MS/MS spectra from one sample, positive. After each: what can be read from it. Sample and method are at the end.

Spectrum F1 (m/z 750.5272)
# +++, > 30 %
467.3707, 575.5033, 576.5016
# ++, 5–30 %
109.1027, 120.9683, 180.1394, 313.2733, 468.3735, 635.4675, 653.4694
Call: Ion formula probably C39H77NO10P+. Class: Glycerophospholipids. (p = 0.75). RT 8.6 min.
Annotated peaks: 120.9683: C2H2O4P+; 180.1394: C11H18NO+; 313.2733: C19H37O3+; 575.5033: C37H67O4+; 576.5016: C36H66NO4+; 635.4675: C34H68O8P+

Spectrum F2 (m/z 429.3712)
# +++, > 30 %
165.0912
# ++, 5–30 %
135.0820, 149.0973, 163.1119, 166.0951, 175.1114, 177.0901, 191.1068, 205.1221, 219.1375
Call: C29H49O2+; most likely C29H48O2 as [M+H]+. No structure assigned. (p = 0.72). RT 9.1 min.
Structure candidates for C29H48O2 [M+H]+, most likely first: C=C(C)CCCC(C)CCCC(C)CCCC1(C)CCc2c(C)c(O)c(C)c(C)c2O1, p=30%; C=C(C)C(CCC(C)CCCC(C)C)CCC1(C)CCc2c(C)c(O)c(C)c(C)c2O1, p=3%; something else, p=67%
Annotated peaks: 149.0973: C10H13O+; 163.1119: C11H15O+; 165.0912: C10H13O2+; 175.1114: C12H15O+; 191.1068: C12H15O2+; 205.1221: C13H17O2+; 219.1375: C14H19O2+

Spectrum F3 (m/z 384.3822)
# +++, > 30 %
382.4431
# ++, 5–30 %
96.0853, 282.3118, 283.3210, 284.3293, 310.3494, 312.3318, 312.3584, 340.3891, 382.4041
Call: Ion formula C24H50NO2+; adduct and structure open. This scan alone may not settle the call. Much of the strong signal is not assigned to this ion. RT 9.7 min.

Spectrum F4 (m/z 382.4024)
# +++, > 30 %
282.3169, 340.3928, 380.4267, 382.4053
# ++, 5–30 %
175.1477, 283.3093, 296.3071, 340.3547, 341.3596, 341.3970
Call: Ion formula probably C25H52NO+. This scan alone may not settle the call. (p = 0.81). RT 9.5 min.
Annotated peaks: 282.3169: C19H40N+; 340.3928: C23H50N+; 382.4053: C25H52NO+ precursor

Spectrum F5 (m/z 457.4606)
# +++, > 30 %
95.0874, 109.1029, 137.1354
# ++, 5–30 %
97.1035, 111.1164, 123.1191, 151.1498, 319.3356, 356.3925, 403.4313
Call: C29H61O3+; most likely C29H60O3 as [M+H]+. No structure assigned. Much of the strong signal is not assigned to this ion. RT 9.3 min.

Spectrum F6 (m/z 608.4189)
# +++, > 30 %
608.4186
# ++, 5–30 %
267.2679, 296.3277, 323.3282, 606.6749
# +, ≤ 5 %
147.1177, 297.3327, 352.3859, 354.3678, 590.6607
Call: Ion formula probably C36H60NNaO3P+. Another ion of the same compound would help confirm this. RT 9.7 min.

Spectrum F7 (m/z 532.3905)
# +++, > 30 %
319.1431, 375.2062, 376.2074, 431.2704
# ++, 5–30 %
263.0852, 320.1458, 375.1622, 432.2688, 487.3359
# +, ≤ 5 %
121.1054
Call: Ion formula probably C32H55NO3P+. This scan alone may not settle the call. RT 8.6 min.

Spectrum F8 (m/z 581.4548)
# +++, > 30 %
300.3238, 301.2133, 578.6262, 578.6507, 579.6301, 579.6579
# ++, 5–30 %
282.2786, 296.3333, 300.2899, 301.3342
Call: Ion formula probably C36H62NaO4+. Much of the strong signal is not assigned to this ion. RT 9.6 min.

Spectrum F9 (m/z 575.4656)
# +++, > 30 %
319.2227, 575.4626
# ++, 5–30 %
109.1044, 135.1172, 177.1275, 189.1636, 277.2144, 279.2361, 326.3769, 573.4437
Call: Small ions: 135.1172 C10H15+. No confident formula. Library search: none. RT 9.1 min.

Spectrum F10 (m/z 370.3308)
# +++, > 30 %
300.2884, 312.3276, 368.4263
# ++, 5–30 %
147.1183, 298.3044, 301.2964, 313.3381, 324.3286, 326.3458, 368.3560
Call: Ion formula C22H44NO3+; adduct and structure open. RT 8.6 min.

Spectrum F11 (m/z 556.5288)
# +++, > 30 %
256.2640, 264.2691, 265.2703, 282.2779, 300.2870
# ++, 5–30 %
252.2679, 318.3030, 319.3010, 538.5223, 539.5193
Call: Ion formula C34H70NO4+; adduct and structure open. This scan alone may not settle the call. RT 9.5 min.

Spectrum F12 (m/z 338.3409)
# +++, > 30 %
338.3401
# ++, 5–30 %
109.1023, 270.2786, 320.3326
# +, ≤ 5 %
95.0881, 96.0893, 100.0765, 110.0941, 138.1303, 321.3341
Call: Ion formula probably C22H44NO+. This scan alone may not settle the call. (p = 0.90). RT 9.0 min.
Annotated peaks: 100.0765: C5H10NO+; 109.1023: C8H13+; 270.2786: C17H36NO+; 320.3326: C22H42N+; 338.3401: C22H44NO+ precursor

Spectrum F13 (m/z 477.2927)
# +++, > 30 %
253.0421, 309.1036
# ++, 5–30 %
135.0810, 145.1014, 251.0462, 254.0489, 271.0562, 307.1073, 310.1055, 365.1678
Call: Small ions: 145.1014 C11H13+, 135.0810 C9H11O+. No confident formula. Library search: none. RT 8.9 min.

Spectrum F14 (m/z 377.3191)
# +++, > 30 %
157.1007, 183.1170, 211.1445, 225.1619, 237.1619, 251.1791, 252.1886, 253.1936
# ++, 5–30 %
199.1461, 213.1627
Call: Ion formula probably C28H41+. This scan alone may not settle the call. RT 8.9 min.

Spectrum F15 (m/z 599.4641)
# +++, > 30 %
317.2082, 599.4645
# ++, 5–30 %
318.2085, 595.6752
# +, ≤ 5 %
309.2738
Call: Ion formula probably C36H64NaO5+. (p = 0.65). RT 9.4 min.
Structure candidates for C36H64O5 [M+Na]+, most likely first: 13-[(Z)-octadec-9-enoyl]oxy-12-oxooctadec-9-enoic acid, CCCCCCCCC=CCCCCCCCC(=O)OC(CCCCC)C(=O)CC=CCCCCCCCC(=O)O, p=9%; CCCCCC=CC(OC(=O)CCCCCCCC=CCCCCCCCC)C1OC1CCCCCCCC(=O)O (in silico), p=3%; something else, p=88%
Annotated peaks: 317.2082: C18H30NaO3+; 599.4645: C36H64NaO5+ precursor

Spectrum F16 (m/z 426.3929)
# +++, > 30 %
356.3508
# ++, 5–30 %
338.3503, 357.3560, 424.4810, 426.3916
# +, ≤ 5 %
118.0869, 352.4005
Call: Ion formula C26H52NO3+; adduct and structure open. This scan alone may not settle the call. RT 9.5 min.

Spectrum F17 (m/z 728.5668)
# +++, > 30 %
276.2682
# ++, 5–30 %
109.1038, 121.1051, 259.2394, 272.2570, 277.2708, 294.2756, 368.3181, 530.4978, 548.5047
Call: C41H78NO9+; most likely C41H77NO9 as [M+H]+. No structure assigned. This scan alone may not settle the call. (p = 0.90). RT 8.8 min.
Annotated peaks: 276.2682: C19H34N+; 368.3181: C22H42NO3+; 548.5047: C35H66NO3+

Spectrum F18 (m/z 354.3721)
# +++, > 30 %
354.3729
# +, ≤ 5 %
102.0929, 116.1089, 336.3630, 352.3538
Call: Ion formula probably C23H48NO+. This scan alone may not settle the call. RT 9.1 min.

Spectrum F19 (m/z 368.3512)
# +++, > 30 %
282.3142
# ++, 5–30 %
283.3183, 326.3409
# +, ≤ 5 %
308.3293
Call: Ion formula probably C23H46NO2+. This scan alone may not settle the call. RT 9.1 min.

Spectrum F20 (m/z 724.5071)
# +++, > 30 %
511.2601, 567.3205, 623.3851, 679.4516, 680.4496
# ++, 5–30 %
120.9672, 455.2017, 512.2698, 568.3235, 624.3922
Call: Losses from the precursor: C2H7N to 679.4516. No confident formula. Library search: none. RT 9.6 min.

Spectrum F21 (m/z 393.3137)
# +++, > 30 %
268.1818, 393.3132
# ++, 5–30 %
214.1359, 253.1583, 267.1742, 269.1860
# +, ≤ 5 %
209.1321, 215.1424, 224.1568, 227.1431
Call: Ion formula probably C28H41O+. This scan alone may not settle the call. (p = 0.72). RT 9.0 min.
Structure candidates, most likely first: 1alpha,25-dihydroxyvitamin D2, C=C1C(=CC=C2CCCC3(C)C2CCC3C(C)C=CC(C)C(C)(C)O)CC(O)CC1O as [M+H-2H2O]+, p=14%; ergosta-7,9(11),22-trien-3beta,5beta,6beta-triol, CC(C)C(C)C=CC(C)C1CCC2C3=CC(O)C4(O)CC(O)CCC4(C)C3=CCC21C as [M+H-2H2O]+, p=4%; C=C(C=CC(C)C1CCC2C3=CC=C4CCCCC4(C)C3CCC21C)C(C)C=O as [M+H]+, p=3%; something else, p=79%
Annotated peaks: 209.1321: C16H17+; 215.1424: C15H19O+; 227.1431: C16H19O+; 253.1583: C18H21O+; 267.1742: C19H23O+; 268.1818: C19H24O+•; 393.3132: C28H41O+ precursor

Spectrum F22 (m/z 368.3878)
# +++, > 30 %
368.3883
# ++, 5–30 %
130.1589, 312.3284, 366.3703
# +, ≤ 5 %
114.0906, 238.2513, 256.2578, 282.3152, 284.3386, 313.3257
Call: Ion formula C24H50NO+; adduct and structure open. This scan alone may not settle the call. (p = 0.90). RT 9.2 min.
Annotated peaks: 114.0906: C6H12NO+; 130.1589: C8H20N+; 282.3152: C19H40N+; 312.3284: C20H42NO+; 368.3883: C24H50NO+ precursor

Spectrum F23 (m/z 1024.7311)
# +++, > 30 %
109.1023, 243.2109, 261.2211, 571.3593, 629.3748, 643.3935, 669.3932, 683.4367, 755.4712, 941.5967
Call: Small ions: 109.1023 C8H13+. No confident formula. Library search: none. RT 8.7 min.

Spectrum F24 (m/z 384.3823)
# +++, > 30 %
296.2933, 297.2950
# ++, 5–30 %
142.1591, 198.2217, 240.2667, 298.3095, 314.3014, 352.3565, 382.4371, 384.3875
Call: Ion formula C24H50NO2+; adduct and structure open. This scan alone may not settle the call. RT 9.0 min.

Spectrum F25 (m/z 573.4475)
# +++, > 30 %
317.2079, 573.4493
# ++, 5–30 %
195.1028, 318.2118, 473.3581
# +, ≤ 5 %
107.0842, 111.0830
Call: Ion formula probably C34H62NaO5+. (p = 0.76). RT 9.4 min.
Annotated peaks: 195.1028: C11H15O3+; 317.2079: C18H30NaO3+; 573.4493: C34H62NaO5+ precursor

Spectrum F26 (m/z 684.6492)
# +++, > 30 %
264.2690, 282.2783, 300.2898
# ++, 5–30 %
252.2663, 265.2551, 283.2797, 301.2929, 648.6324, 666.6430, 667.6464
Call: A weak lead: Cer 42:0;O4, C42H85NO5, [M+H]+. (p = 0.53). RT 9.2 min.
Annotated peaks: 264.2690: C18H34N+; 282.2783: C18H36NO+; 300.2898: C18H38NO2+; 648.6324: C42H82NO3+; 666.6430: C42H84NO4+

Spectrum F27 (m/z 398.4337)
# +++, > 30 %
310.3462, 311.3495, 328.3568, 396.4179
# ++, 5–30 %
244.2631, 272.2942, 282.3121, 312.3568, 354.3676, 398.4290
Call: Ion formula probably C26H56NO+. This scan alone may not settle the call. (p = 0.81). RT 9.6 min.
Annotated peaks: 244.2631: C15H34NO+; 272.2942: C17H38NO+; 310.3462: C21H44N+; 328.3568: C21H46NO+

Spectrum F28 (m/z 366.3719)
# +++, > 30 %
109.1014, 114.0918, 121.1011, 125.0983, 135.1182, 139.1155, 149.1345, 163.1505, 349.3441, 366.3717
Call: Ion formula probably C24H48NO+. This scan alone may not settle the call. RT 8.9 min.

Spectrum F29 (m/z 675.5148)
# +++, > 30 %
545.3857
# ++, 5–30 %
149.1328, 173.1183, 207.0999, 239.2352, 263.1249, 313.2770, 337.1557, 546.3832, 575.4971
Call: Small ions: 173.1183 C9H17O3+, 149.1328 C11H17+. No confident formula. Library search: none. RT 9.5 min.

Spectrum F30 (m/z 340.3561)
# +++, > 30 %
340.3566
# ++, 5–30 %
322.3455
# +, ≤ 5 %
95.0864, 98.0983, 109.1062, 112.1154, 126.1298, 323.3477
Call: Ion formula C22H46NO+; adduct and structure open. This scan alone may not settle the call. RT 9.4 min.

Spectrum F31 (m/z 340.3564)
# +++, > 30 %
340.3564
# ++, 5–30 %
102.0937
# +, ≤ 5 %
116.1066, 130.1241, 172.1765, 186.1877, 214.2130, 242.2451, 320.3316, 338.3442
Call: Ion formula probably C22H46NO+. This scan alone may not settle the call. RT 8.9 min.

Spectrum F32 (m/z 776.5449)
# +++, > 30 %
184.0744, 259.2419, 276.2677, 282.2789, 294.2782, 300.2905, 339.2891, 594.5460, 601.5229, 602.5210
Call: No confident formula. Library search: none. RT 8.6 min.

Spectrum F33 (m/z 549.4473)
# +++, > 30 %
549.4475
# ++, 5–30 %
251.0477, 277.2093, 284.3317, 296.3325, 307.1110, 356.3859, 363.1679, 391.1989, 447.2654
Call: Ion formula C32H62NaO5+; adduct and structure open. Another ion of the same compound would help confirm this. RT 8.7 min.

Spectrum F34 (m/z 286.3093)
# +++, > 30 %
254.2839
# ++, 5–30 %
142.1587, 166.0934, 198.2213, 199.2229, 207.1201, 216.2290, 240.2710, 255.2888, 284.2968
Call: Ion formula probably C18H40NO+. This scan alone may not settle the call. (p = 0.84). RT 9.1 min.
Annotated peaks: 142.1587: C9H20N+; 198.2213: C13H28N+; 254.2839: C17H36N+

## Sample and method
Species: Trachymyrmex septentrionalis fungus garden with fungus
Mass spectrometer: maXis
Study design: Fungus gardens of the ant Trachymyrmex septentrionalis colonized with the fungal strain JKS1884 were deconstructed into many sub-samples and extracted for metabolomics. The design maps chemistry across fungus garden pieces, with ants, blanks and standards as controls.
Method: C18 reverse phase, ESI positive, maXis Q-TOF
Extract: dichloromethane-methanol 2:1
Material: fungus garden
Strain: JKS1884
Dataset: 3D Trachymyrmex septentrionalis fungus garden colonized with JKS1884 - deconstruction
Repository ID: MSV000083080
